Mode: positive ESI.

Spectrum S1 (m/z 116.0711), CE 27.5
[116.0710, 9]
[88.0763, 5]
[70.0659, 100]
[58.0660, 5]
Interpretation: Likely formula C5H9NO2 ([M+H]+, ion C5H10NO2+). Class: Carboxylic acids and derivatives.
Peaks:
- m/z 58.0660 C3H8N+
- m/z 70.0659 C4H8N+
- m/z 88.0763 C4H10NO+
- m/z 116.0710 C5H10NO2+ (precursor)
Possible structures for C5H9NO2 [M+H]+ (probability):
- Proline, O=C(O)C1CCCN1, p=0.36
- none of these, p=0.64

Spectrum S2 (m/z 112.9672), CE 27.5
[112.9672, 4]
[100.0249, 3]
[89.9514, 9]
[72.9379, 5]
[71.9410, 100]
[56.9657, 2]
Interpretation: Reads as inorganic or metal-containing ion.

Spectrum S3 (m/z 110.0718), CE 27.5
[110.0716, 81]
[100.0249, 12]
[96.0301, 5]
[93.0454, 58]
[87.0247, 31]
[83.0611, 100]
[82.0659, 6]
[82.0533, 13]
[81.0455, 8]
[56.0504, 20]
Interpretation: Likely formula C5H7N3 ([M+H]+, ion C5H8N3+).
Peaks:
- m/z 56.0504 C3H6N+
- m/z 81.0455 C4H5N2+
- m/z 83.0611 C4H7N2+
- m/z 93.0454 C5H5N2+
- m/z 110.0716 C5H8N3+ (precursor)
Possible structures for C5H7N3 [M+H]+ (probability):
- 2-(1H-imidazol-5-yl)ethenamine, NC=Cc1cnc[nH]1, p=0.06
- 3,4-diaminopyridine, N=c1cc[nH]cc1N, p=0.04
- none of these, p=0.90

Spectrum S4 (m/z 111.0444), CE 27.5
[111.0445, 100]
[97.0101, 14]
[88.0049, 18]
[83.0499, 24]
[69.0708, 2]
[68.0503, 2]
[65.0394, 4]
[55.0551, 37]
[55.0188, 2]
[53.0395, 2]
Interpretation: Likely formula C6H6O2 ([M+H]+, ion C6H7O2+).
Peaks:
- m/z 53.0395 C4H5+
- m/z 55.0188 C3H3O+
- m/z 55.0551 C4H7+
- m/z 65.0394 C5H5+
- m/z 83.0499 C5H7O+
- m/z 111.0445 C6H7O2+ (precursor)
Possible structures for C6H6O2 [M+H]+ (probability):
- 5-Methylfurfural, Cc1ccc(C=O)o1, p=0.27
- Hydroquinone, Oc1ccc(O)cc1, p=0.07
- 2H-pyran-4-carbaldehyde, O=CC1=CCOC=C1, p=0.03
- none of these, p=0.63

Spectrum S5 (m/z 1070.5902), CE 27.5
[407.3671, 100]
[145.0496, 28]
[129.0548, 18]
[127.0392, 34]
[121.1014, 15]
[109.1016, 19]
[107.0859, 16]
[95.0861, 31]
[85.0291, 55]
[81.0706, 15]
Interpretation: Likely formula C54H84O20 ([M+NH4]+, ion C54H88NO20+). Class: Prenol lipids.
Peaks:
- m/z 81.0706 C6H9+
- m/z 85.0291 C4H5O2+
- m/z 95.0861 C7H11+
- m/z 107.0859 C8H11+
- m/z 109.1016 C8H13+
- m/z 121.1014 C9H13+
- m/z 127.0392 C6H7O3+
- m/z 129.0548 C6H9O3+
- m/z 145.0496 C6H9O4+
- m/z 407.3671 C30H47+

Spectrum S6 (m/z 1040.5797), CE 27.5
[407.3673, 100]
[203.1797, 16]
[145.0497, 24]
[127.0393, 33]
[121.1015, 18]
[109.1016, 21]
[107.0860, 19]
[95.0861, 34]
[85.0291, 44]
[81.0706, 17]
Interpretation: Ion formula probably C53H86NO19+.
Peaks:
- m/z 81.0706 C6H9+
- m/z 85.0291 C4H5O2+
- m/z 95.0861 C7H11+
- m/z 107.0860 C8H11+
- m/z 109.1016 C8H13+
- m/z 121.1015 C9H13+
- m/z 127.0393 C6H7O3+
- m/z 145.0497 C6H9O4+
- m/z 203.1797 C15H23+
- m/z 407.3673 C30H47+

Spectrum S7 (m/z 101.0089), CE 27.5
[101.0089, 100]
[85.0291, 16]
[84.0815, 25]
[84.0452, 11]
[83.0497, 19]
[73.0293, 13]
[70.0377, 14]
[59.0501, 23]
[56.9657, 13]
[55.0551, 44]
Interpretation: Unknown.

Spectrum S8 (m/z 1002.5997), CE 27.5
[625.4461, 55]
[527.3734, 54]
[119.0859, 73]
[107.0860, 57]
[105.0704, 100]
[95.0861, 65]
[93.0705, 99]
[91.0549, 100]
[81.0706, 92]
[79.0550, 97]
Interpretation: Ion formula probably C51H88NO18+.
Peaks:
- m/z 79.0550 C6H7+
- m/z 81.0706 C6H9+
- m/z 91.0549 C7H7+
- m/z 93.0705 C7H9+
- m/z 95.0861 C7H11+
- m/z 105.0704 C8H9+
- m/z 107.0860 C8H11+
- m/z 119.0859 C9H11+
- m/z 625.4461 C39H61O6+

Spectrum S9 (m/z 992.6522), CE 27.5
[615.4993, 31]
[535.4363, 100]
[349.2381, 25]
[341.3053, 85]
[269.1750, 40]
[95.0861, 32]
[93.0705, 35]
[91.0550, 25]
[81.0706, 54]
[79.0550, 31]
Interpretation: Small ions: 95.0861 C7H11+, 93.0705 C7H9+.

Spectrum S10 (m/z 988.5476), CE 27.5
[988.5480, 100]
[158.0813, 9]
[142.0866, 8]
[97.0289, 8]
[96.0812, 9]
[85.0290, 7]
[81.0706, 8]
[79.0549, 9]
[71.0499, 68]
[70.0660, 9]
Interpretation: Small ions: 158.0813 C7H12NO3+, 142.0866 C7H12NO2+, 97.0289 C5H5O2+, 96.0812 C6H10N+, 85.0290 C4H5O2+.

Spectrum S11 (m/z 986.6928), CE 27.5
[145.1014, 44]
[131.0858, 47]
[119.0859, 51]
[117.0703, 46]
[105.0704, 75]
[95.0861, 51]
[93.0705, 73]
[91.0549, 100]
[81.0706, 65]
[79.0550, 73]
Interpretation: Likely formula C57H92O12 ([M+NH4]+, ion C57H96NO12+).
Peaks:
- m/z 79.0550 C6H7+
- m/z 81.0706 C6H9+
- m/z 91.0549 C7H7+
- m/z 93.0705 C7H9+
- m/z 95.0861 C7H11+
- m/z 105.0704 C8H9+
- m/z 117.0703 C9H9+
- m/z 119.0859 C9H11+
- m/z 131.0858 C10H11+
- m/z 145.1014 C11H13+

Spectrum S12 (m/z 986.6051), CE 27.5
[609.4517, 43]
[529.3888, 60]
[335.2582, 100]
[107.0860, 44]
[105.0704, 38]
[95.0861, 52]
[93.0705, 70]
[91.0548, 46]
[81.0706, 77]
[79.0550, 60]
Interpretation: Small ions: 107.0860 C8H11+, 105.0704 C8H9+, 95.0861 C7H11+, 93.0705 C7H9+, 91.0548 C7H7+.

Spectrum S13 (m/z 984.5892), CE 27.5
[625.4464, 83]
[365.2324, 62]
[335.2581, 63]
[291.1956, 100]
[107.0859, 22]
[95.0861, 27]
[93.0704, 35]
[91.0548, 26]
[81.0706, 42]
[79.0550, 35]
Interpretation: Small ions: 107.0859 C8H11+, 95.0861 C7H11+, 93.0704 C7H9+, 91.0548 C7H7+.

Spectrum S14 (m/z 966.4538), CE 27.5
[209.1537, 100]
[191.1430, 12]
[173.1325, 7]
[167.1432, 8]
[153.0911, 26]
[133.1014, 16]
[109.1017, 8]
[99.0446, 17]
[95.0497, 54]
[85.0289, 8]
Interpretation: Small ions: 173.1325 C13H17+, 167.1432 C11H19O+, 133.1014 C10H13+, 109.1017 C8H13+, 99.0446 C5H7O2+, 95.0497 C6H7O+, 85.0289 C4H5O2+.

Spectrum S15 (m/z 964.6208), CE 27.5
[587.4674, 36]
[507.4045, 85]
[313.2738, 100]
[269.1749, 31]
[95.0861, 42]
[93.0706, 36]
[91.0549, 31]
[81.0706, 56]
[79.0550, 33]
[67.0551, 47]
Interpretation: Small ions: 95.0861 C7H11+, 93.0706 C7H9+, 91.0549 C7H7+.

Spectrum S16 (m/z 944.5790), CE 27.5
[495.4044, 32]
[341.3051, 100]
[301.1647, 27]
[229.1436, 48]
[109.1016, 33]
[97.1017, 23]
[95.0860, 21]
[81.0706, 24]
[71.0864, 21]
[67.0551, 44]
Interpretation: Small ions: 109.1016 C8H13+, 97.1017 C7H13+, 95.0860 C7H11+, 81.0706 C6H9+.

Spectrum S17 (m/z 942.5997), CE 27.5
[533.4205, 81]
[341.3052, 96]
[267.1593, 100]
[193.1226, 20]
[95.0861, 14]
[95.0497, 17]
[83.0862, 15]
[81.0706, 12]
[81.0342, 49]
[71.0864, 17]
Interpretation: Small ions: 95.0861 C7H11+, 95.0497 C6H7O+, 83.0862 C6H11+.

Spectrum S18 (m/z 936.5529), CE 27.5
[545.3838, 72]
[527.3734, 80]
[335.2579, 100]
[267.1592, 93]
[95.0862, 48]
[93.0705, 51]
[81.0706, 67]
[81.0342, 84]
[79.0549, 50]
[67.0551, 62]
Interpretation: Small ions: 95.0862 C7H11+, 93.0705 C7H9+, 81.0342 C5H5O+, 79.0549 C6H7+.

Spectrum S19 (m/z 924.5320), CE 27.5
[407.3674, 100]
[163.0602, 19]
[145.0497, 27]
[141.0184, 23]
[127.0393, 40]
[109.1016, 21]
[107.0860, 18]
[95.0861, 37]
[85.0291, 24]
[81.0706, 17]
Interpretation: Ion formula probably C48H78NO16+.
Peaks:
- m/z 81.0706 C6H9+
- m/z 85.0291 C4H5O2+
- m/z 95.0861 C7H11+
- m/z 107.0860 C8H11+
- m/z 109.1016 C8H13+
- m/z 127.0393 C6H7O3+
- m/z 141.0184 C6H5O4+
- m/z 145.0497 C6H9O4+
- m/z 163.0602 C6H11O5+
- m/z 407.3674 C30H47+

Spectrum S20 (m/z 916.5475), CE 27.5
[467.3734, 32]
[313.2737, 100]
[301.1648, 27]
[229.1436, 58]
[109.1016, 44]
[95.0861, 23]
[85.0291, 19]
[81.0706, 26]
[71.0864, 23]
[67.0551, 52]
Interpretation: Small ions: 109.1016 C8H13+, 95.0861 C7H11+, 85.0291 C4H5O2+.

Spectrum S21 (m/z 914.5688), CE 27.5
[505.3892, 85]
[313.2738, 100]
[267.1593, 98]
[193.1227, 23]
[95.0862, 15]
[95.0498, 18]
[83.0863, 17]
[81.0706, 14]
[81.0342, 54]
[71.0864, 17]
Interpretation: Small ions: 95.0862 C7H11+, 95.0498 C6H7O+.

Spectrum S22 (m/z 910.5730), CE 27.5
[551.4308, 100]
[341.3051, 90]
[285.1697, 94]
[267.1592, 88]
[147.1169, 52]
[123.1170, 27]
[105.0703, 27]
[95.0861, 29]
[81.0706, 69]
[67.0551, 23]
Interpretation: Likely formula C45H80O17 ([M+NH4]+, ion C45H84NO17+).
Peaks:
- m/z 67.0551 C5H7+
- m/z 81.0706 C6H9+
- m/z 95.0861 C7H11+
- m/z 105.0703 C8H9+
- m/z 123.1170 C9H15+
- m/z 147.1169 C11H15+
- m/z 267.1592 C15H23O4+
- m/z 285.1697 C15H25O5+
- m/z 341.3051 C21H41O3+
- m/z 551.4308 C33H59O6+

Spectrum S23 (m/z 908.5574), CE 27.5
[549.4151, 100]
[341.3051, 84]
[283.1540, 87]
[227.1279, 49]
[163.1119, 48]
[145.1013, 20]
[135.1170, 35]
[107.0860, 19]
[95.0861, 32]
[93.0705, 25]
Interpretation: Likely formula C45H78O17 ([M+NH4]+, ion C45H82NO17+).
Peaks:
- m/z 93.0705 C7H9+
- m/z 95.0861 C7H11+
- m/z 107.0860 C8H11+
- m/z 135.1170 C10H15+
- m/z 145.1013 C11H13+
- m/z 163.1119 C11H15O+
- m/z 227.1279 C12H19O4+
- m/z 283.1540 C15H23O5+
- m/z 341.3051 C21H41O3+
- m/z 549.4151 C33H57O6+

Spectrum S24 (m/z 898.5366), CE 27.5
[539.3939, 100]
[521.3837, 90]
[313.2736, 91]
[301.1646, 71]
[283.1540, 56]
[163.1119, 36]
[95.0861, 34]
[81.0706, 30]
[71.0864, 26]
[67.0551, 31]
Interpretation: Composition C43H80NO18+; not identified further.
Peaks:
- m/z 67.0551 C5H7+
- m/z 71.0864 C5H11+
- m/z 81.0706 C6H9+
- m/z 95.0861 C7H11+
- m/z 163.1119 C11H15O+
- m/z 283.1540 C15H23O5+
- m/z 301.1646 C15H25O6+
- m/z 313.2736 C19H37O3+
- m/z 521.3837 C31H53O6+

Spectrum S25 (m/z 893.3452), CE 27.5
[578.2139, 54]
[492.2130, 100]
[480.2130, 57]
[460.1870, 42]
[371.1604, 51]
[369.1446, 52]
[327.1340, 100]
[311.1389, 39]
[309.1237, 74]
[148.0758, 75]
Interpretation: Small ions: 148.0758 C9H10NO+.

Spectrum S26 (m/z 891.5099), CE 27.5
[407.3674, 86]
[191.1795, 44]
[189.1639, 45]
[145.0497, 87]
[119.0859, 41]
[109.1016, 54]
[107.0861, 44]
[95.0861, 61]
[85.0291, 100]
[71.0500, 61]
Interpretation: Small ions: 145.0497 C6H9O4+, 119.0859 C9H11+, 109.1016 C8H13+, 107.0861 C8H11+, 95.0861 C7H11+, 85.0291 C4H5O2+.

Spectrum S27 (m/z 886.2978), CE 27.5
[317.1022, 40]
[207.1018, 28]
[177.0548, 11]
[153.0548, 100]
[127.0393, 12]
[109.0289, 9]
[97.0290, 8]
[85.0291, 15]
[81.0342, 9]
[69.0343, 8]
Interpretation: Ion formula probably C39H52NO22+.
Peaks:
- m/z 69.0343 C4H5O+
- m/z 81.0342 C5H5O+
- m/z 85.0291 C4H5O2+
- m/z 97.0290 C5H5O2+
- m/z 109.0289 C6H5O2+
- m/z 127.0393 C6H7O3+
- m/z 153.0548 C8H9O3+
- m/z 177.0548 C10H9O3+
- m/z 207.1018 C12H15O3+
- m/z 317.1022 C17H17O6+

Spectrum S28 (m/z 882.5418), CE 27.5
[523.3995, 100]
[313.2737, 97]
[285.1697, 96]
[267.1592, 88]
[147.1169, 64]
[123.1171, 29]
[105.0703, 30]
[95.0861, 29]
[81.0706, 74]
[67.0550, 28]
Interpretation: Likely formula C43H76O17 ([M+NH4]+, ion C43H80NO17+).
Peaks:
- m/z 67.0550 C5H7+
- m/z 81.0706 C6H9+
- m/z 95.0861 C7H11+
- m/z 105.0703 C8H9+
- m/z 123.1171 C9H15+
- m/z 147.1169 C11H15+
- m/z 267.1592 C15H23O4+
- m/z 285.1697 C15H25O5+
- m/z 313.2737 C19H37O3+
- m/z 523.3995 C31H55O6+

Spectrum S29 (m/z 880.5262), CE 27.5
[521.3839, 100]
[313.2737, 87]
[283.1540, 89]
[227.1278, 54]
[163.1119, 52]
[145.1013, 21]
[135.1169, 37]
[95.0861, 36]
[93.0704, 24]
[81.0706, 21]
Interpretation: Likely formula C43H74O17 ([M+NH4]+, ion C43H78NO17+).
Peaks:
- m/z 81.0706 C6H9+
- m/z 93.0704 C7H9+
- m/z 95.0861 C7H11+
- m/z 135.1169 C10H15+
- m/z 145.1013 C11H13+
- m/z 163.1119 C11H15O+
- m/z 227.1278 C12H19O4+
- m/z 283.1540 C15H23O5+
- m/z 313.2737 C19H37O3+
- m/z 521.3839 C31H53O6+

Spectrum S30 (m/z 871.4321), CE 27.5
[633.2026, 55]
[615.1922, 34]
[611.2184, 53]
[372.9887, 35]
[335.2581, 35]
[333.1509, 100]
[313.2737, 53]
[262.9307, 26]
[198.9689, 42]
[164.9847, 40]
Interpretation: No annotation.

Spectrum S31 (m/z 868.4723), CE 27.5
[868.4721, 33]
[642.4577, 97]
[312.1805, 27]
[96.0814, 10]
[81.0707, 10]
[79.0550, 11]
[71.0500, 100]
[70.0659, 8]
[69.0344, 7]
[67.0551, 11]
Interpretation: Small ions: 96.0814 C6H10N+.

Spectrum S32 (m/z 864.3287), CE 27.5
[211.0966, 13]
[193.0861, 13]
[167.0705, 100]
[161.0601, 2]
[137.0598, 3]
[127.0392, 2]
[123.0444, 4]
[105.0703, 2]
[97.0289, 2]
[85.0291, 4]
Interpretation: Likely formula C41H50O19 ([M+NH4]+, ion C41H54NO19+).
Peaks:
- m/z 167.0705 C9H11O3+
- m/z 193.0861 C11H13O3+
- m/z 211.0966 C11H15O4+

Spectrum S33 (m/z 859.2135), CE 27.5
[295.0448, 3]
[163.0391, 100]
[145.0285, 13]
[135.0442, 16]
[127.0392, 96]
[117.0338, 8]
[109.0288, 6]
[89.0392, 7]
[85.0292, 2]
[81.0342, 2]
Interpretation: Small ions: 127.0392 C6H7O3+, 109.0288 C6H5O2+, 89.0392 C7H5+.

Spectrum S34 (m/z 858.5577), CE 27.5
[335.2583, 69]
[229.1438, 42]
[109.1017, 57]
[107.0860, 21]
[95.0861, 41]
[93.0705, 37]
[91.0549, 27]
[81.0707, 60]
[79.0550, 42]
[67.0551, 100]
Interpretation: Small ions: 109.1017 C8H13+, 107.0860 C8H11+, 95.0861 C7H11+, 93.0705 C7H9+, 91.0549 C7H7+.

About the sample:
Species named by the depositors: Pterocarpus macrocarpus
Acquired on: Q Exactive
Title: Reference metabolome of Pterocarpus macrocarpus, several tissues, redundant spectra removed
